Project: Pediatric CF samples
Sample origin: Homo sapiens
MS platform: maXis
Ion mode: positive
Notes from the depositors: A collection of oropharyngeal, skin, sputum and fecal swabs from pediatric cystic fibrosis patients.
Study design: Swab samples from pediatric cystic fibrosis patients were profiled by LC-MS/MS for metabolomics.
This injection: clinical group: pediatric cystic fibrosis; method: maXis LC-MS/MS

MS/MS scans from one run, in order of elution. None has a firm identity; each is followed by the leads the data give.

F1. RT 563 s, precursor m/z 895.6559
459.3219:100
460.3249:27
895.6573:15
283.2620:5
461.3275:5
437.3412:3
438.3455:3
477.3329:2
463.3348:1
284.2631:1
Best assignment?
Main product ions: 459.3219 C30H44NaO2+, 283.2620 C18H35O2+. Best ion formula, uncertain: C60H88NaO4+. (p = 0.53)

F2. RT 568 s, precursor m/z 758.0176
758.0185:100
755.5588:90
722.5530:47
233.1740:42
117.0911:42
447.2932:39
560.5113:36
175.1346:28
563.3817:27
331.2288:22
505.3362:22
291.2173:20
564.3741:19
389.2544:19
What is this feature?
By mass alone: 117.0911 C6H13O2+.

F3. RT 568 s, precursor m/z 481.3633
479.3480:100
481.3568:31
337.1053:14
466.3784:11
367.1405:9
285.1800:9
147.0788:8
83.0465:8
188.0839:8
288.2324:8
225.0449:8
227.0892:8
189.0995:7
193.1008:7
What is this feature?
Best ion formula, uncertain: C30H50NaO3+. Another ion of the same compound would help confirm this.

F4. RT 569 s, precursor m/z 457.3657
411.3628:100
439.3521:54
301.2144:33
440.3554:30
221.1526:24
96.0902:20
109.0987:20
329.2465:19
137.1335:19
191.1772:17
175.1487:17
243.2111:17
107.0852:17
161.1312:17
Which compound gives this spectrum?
Ion formula C30H49O3+; adduct and structure open.

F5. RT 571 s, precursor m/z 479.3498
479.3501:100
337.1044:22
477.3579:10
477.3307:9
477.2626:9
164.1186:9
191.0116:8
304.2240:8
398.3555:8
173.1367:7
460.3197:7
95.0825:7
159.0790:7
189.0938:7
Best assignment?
Best ion formula, uncertain: C30H48NaO3+. A better scan would help confirm this.

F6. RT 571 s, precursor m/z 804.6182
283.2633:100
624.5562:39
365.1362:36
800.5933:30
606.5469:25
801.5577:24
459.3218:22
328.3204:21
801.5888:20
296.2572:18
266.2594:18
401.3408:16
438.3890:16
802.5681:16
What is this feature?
Mass differences fit C6H12O6 to 624.5562.

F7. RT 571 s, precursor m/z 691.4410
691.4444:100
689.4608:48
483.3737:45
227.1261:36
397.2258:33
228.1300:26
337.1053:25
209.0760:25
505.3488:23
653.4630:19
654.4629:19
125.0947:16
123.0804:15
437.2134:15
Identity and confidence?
By mass alone: 123.0804 C8H11O+.

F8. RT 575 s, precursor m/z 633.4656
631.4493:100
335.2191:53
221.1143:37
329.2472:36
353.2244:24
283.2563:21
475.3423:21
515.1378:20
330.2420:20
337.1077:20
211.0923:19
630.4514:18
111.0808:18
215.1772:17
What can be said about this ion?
By mass alone: 111.0808 C7H11O+.

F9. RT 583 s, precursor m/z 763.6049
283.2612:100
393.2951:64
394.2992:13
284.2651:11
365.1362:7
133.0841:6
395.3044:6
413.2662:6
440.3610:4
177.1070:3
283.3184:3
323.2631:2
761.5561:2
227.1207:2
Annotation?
Ion formula C44H84NaO8+; adduct and structure open. A better scan would help confirm this. (p = 0.94)

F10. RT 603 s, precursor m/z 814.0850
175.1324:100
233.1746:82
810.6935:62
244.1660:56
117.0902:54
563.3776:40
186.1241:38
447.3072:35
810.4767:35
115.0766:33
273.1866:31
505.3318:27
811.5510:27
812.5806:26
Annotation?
Unassigned.

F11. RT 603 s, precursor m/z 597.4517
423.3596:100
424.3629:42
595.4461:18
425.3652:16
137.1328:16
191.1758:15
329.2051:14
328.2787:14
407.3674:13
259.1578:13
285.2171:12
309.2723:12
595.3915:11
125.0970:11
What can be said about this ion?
Best ion formula, uncertain: C38H61O5+. A better scan would help confirm this.

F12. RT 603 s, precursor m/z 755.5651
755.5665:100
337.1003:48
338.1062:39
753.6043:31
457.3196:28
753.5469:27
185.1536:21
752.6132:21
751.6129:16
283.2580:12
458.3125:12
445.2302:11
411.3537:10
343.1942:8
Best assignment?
Not annotated.

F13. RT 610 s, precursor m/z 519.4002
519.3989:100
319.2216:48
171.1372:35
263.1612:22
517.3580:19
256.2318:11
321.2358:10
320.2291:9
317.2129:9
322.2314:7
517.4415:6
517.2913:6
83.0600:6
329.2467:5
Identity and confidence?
By mass alone: 83.0600 C4H7N2+.

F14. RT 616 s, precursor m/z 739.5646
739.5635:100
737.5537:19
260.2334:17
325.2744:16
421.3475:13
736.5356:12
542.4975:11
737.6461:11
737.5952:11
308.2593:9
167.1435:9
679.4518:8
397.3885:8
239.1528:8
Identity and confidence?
Unassigned.

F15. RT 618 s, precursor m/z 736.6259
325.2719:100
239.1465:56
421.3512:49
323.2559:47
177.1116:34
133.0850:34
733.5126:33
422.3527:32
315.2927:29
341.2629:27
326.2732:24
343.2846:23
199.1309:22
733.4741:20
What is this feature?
Best ion formula, uncertain: C40H87N3O6P+. A better scan would help confirm this.

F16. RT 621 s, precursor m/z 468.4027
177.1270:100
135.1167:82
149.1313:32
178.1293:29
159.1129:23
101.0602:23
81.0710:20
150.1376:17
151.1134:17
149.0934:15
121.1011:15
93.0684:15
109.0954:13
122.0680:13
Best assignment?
Peaks explained: 177.1270 C12H17O+, 135.1167 C10H15+. Best ion formula, uncertain: C28H54NO4+. (p = 0.81)

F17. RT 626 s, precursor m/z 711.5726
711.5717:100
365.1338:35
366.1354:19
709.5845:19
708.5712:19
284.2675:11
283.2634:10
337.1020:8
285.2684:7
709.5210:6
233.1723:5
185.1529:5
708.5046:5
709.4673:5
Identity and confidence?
No confident match or formula.

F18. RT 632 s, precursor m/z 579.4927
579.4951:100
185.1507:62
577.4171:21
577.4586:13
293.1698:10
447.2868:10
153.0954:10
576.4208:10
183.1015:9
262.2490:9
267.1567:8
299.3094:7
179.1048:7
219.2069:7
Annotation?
No confident match or formula.

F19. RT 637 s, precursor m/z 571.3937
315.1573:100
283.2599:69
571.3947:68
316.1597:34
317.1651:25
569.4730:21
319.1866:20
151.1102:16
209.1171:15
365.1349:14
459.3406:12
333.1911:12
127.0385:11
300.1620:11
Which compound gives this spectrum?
Best ion formula, uncertain: C33H56NaO6+. A better scan would help confirm this.

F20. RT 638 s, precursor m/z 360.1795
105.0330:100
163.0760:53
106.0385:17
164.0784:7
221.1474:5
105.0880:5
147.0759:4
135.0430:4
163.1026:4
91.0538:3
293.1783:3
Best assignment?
Best ion formula, uncertain: C20H26NO5+. Another ion of the same compound would help confirm this. (p = 0.88)

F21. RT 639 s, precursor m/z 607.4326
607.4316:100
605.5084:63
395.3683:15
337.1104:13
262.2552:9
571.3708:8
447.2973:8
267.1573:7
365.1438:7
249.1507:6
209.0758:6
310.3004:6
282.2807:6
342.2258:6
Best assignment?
Best ion formula, uncertain: C37H60NaO5+. Another ion of the same compound would help confirm this.

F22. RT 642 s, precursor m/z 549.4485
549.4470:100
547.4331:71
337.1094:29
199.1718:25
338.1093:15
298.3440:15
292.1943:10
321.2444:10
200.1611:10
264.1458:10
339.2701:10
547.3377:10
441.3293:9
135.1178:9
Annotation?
No confident match or formula.

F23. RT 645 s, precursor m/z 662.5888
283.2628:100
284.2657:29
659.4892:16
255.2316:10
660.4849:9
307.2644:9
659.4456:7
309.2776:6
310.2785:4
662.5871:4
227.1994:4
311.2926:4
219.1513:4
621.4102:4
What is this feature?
Candidate ion formulas, none certain: C38H80NO7+ (score 0.12, explains 38%).

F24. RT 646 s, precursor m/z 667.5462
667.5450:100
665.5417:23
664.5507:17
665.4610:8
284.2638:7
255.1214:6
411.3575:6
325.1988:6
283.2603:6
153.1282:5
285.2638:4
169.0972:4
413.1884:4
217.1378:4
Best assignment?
Unassigned.

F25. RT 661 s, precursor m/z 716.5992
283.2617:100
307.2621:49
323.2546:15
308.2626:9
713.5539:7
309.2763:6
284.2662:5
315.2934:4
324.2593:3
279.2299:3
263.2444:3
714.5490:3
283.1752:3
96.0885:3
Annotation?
Fragment formulas: 309.2763 C20H37O2+, 307.2621 C20H35O2+, 283.2617 C18H35O2+. Best ion formula, uncertain: C41H82NO8+. (p = 0.67)

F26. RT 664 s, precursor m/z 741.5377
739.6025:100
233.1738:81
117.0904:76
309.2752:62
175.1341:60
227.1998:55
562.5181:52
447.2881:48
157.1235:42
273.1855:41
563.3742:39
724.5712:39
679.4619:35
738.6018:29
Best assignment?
No confident match or formula.

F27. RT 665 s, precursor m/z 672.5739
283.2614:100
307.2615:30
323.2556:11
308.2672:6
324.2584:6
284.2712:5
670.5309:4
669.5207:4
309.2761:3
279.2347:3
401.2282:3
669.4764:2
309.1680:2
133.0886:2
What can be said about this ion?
Peaks explained: 323.2556 C20H35O3+, 307.2615 C20H35O2+, 283.2614 C18H35O2+. Best ion formula, uncertain: C39H78NO7+.

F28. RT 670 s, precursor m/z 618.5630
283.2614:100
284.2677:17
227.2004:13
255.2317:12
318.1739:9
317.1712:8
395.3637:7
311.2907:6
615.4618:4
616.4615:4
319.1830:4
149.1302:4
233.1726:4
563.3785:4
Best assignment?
Candidate ion formulas, none certain: C36H76NO6+ (score 0.23, explains 34%).

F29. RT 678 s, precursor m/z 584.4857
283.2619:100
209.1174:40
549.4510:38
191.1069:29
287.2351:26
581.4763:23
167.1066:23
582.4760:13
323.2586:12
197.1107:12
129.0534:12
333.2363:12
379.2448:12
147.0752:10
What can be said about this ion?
Mass differences fit H2O + NH3 to 549.4510. Best ion formula, uncertain: C34H66NO6+. (p = 0.57)
